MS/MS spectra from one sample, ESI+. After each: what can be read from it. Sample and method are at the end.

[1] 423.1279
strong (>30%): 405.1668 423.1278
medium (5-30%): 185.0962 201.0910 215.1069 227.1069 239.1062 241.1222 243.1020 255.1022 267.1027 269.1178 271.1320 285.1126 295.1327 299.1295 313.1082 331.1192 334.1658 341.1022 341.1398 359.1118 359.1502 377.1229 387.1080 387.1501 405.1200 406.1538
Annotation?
Composition C20H23O10+; not identified further. This scan alone may not settle the call. tR 3.9 min.
Peaks: 185.0962 C13H13O+; 201.0910 C13H13O2+; 215.1069 C14H15O2+; 227.1069 C15H15O2+ (loss of C5H8O8); 239.1062 C16H15O2+ (loss of C4H8O8); 241.1222 C16H17O2+ (loss of C4H6O8); 243.1020 C15H15O3+ (loss of C5H8O7); 255.1022 C16H15O3+ (loss of C4H8O7); 267.1027 C17H15O3+ (loss of C3H8O7); 269.1178 C17H17O3+ (loss of C3H6O7); 285.1126 C17H17O4+ (loss of C3H6O6); 313.1082 C18H17O5+ (loss of C2H6O5); 341.1022 C19H17O6+ (loss of CH6O4); 359.1118 C19H19O7+ (loss of CH2O2 + H2O); 377.1229 C19H21O8+ (loss of CH2O2); 387.1080 C20H19O8+ (loss of 2 H2O); 423.1278 C20H23O10+ (precursor)

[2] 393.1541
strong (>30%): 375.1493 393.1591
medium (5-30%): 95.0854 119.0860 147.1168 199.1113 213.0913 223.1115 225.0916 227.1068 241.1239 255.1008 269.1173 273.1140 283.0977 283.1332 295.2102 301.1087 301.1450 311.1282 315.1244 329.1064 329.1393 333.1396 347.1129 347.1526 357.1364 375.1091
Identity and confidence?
Neutral losses: C2H6O to 347.1129, CH2O2 + H2O to 329.1393, C6H12O6 to 213.0913. By mass alone: 147.1168 C11H15+, 119.0860 C9H11+, 95.0854 C7H11+. tR 3.9 min.

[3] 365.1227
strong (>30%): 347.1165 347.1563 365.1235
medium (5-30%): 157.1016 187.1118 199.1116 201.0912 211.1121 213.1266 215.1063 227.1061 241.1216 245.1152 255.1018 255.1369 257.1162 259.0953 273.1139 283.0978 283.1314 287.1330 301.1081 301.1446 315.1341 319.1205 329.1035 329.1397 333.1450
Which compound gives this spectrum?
Tentative composition C18H21O8+. tR 3.9 min.

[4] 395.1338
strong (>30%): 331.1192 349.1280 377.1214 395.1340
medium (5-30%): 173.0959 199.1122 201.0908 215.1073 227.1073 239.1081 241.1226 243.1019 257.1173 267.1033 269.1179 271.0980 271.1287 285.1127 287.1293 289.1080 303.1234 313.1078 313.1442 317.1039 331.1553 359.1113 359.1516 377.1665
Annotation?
Ion C19H23O9+, likely [M+H]+ of C19H22O9; structure open. tR 4.0 min.
Peaks: 173.0959 C12H13O+; 199.1122 C14H15O+ (loss of C5H8O8); 201.0908 C13H13O2+ (loss of C6H10O7); 215.1073 C14H15O2+ (loss of C5H8O7); 227.1073 C15H15O2+ (loss of C4H8O7); 241.1226 C16H17O2+ (loss of C3H6O7); 243.1019 C15H15O3+ (loss of C4H8O6); 257.1173 C16H17O3+ (loss of C3H6O6); 269.1179 C17H17O3+ (loss of C2H6O6); 285.1127 C17H17O4+ (loss of C2H6O5); 289.1080 C16H17O5+ (loss of C3H6O4); 303.1234 C17H19O5+ (loss of C2H4O4); 313.1078 C18H17O5+ (loss of CH6O4); 349.1280 C18H21O7+ (loss of CH2O2); 395.1340 C19H23O9+ (precursor)

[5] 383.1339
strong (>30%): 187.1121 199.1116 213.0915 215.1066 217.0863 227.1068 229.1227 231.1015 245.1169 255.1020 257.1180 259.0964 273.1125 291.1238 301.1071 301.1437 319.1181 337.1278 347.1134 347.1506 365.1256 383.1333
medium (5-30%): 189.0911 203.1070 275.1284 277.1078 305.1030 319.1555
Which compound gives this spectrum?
Ion C18H23O9+, likely [M+H]+ of C18H22O9; structure open. tR 4.0 min.
Peaks: 187.1121 C13H15O+ (loss of C5H8O8); 189.0911 C12H13O2+ (loss of C6H10O7); 199.1116 C14H15O+ (loss of C4H8O8); 203.1070 C13H15O2+ (loss of C5H8O7); 213.0915 C14H13O2+ (loss of C4H10O7); 215.1066 C14H15O2+ (loss of C4H8O7); 217.0863 C13H13O3+ (loss of C5H10O6); 227.1068 C15H15O2+ (loss of C3H8O7); 229.1227 C15H17O2+ (loss of C3H6O7); 231.1015 C14H15O3+ (loss of C4H8O6); 245.1169 C15H17O3+ (loss of C3H6O6); 255.1020 C16H15O3+ (loss of C2H8O6); 257.1180 C16H17O3+ (loss of C2H6O6); 259.0964 C15H15O4+ (loss of C3H8O5); 273.1125 C16H17O4+ (loss of C2H6O5); 275.1284 C16H19O4+ (loss of C2H4O5); 277.1078 C15H17O5+ (loss of C3H6O4); 291.1238 C16H19O5+ (loss of C2H4O4); 301.1071 C17H17O5+ (loss of CH6O4); 305.1030 C16H17O6+ (loss of C2H6O3); 319.1181 C17H19O6+ (loss of CH2O2 + H2O); 337.1278 C17H21O7+ (loss of CH2O2); 347.1134 C18H19O7+ (loss of 2 H2O); 383.1333 C18H23O9+ (precursor)

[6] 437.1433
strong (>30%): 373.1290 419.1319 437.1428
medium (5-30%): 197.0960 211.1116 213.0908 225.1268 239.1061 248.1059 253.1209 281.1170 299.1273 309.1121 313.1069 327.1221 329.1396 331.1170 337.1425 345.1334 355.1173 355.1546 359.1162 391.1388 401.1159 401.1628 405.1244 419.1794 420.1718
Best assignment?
Tentative composition C21H25O10+. This scan alone may not settle the call. tR 4.0 min.
Peaks: 197.0960 C14H13O+; 211.1116 C15H15O+; 213.0908 C14H13O2+; 225.1268 C16H17O+; 239.1061 C16H15O2+ (loss of C5H10O8); 281.1170 C18H17O3+ (loss of C3H8O7); 299.1273 C18H19O4+ (loss of C3H6O6); 309.1121 C19H17O4+ (loss of C2H8O6); 313.1069 C18H17O5+ (loss of C3H8O5); 327.1221 C19H19O5+ (loss of C2H6O5); 329.1396 C19H21O5+ (loss of C2H4O5); 331.1170 C18H19O6+ (loss of C3H6O4); 345.1334 C19H21O6+ (loss of C2H4O4); 355.1173 C20H19O6+ (loss of CH6O4); 373.1290 C20H21O7+ (loss of CH2O2 + H2O); 391.1388 C20H23O8+ (loss of CH2O2); 437.1428 C21H25O10+ (precursor)

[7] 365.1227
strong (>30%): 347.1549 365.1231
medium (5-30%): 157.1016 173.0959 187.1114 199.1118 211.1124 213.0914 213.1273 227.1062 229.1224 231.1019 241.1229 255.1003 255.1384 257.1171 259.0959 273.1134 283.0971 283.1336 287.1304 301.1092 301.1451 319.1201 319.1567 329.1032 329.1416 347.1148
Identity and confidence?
Tentative composition C18H21O8+. tR 4.1 min.
Peaks: 157.1016 C12H13+; 173.0959 C12H13O+ (loss of C6H8O7); 187.1114 C13H15O+ (loss of C5H6O7); 199.1118 C14H15O+ (loss of C4H6O7); 211.1124 C15H15O+ (loss of C3H6O7); 213.0914 C14H13O2+ (loss of C4H8O6); 213.1273 C15H17O+ (loss of C3H4O7); 227.1062 C15H15O2+ (loss of C3H6O6); 229.1224 C15H17O2+ (loss of C3H4O6); 231.1019 C14H15O3+ (loss of C4H6O5); 241.1229 C16H17O2+ (loss of C2H4O6); 257.1171 C16H17O3+ (loss of C2H4O5); 259.0959 C15H15O4+ (loss of C3H6O4); 273.1134 C16H17O4+ (loss of C2H4O4); 283.0971 C17H15O4+ (loss of CH6O4); 329.1032 C18H17O6+ (loss of 2 H2O); 365.1231 C18H21O8+ (precursor)

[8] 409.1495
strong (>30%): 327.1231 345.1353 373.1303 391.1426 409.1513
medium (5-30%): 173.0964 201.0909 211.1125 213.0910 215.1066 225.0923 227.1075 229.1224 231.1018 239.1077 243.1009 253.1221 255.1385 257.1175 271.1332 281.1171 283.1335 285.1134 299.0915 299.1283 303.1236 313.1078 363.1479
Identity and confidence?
Composition C20H25O9+; not identified further. tR 4.1 min.
Peaks: 173.0964 C12H13O+; 201.0909 C13H13O2+; 211.1125 C15H15O+ (loss of C5H10O8); 213.0910 C14H13O2+ (loss of C6H12O7); 215.1066 C14H15O2+ (loss of C6H10O7); 227.1075 C15H15O2+ (loss of C5H10O7); 229.1224 C15H17O2+ (loss of C5H8O7); 231.1018 C14H15O3+ (loss of C6H10O6); 239.1077 C16H15O2+ (loss of C4H10O7); 243.1009 C15H15O3+ (loss of C5H10O6); 253.1221 C17H17O2+ (loss of C3H8O7); 255.1385 C17H19O2+ (loss of C3H6O7); 257.1175 C16H17O3+ (loss of C4H8O6); 271.1332 C17H19O3+ (loss of C3H6O6); 281.1171 C18H17O3+ (loss of C2H8O6); 283.1335 C18H19O3+ (loss of C2H6O6); 299.0915 C17H15O5+ (loss of C3H10O4); 299.1283 C18H19O4+ (loss of C2H6O5); 303.1236 C17H19O5+ (loss of C3H6O4); 313.1078 C18H17O5+ (loss of C2H8O4); 327.1231 C19H19O5+ (loss of CH6O4); 409.1513 C20H25O9+ (precursor)

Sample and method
Source given for the study: environmental samples
Acquired on: Q Exactive
Study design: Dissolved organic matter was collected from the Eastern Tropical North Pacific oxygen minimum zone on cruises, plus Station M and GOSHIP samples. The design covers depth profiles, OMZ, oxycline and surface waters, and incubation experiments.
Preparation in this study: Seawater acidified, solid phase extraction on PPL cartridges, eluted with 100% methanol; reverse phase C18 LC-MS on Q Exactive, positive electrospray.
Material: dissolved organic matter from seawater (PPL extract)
Extract: solid phase extraction (PPL), methanol
Method: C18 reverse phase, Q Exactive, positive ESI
Dataset: Lab ETNP 2017 and 2018
MassIVE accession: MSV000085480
